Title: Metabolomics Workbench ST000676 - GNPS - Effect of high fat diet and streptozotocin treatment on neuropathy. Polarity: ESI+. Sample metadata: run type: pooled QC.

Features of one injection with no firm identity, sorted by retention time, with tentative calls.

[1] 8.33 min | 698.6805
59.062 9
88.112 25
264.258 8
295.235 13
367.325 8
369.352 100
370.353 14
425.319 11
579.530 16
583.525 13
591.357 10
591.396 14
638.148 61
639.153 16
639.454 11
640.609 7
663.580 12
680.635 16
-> Tentative composition C47H88NO2+.

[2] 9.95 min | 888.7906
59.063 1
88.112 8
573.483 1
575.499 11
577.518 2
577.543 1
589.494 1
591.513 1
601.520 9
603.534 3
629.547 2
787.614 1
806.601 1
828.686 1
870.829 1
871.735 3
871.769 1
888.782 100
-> Tentative composition C56H104NO6+. What was isolated is the M+2 isotope of that ion.

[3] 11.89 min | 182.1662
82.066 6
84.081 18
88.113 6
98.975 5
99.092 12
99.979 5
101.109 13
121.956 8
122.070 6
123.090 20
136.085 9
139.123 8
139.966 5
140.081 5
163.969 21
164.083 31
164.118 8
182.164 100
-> Tentative composition C10H20N3+. The call may need more than this one scan.
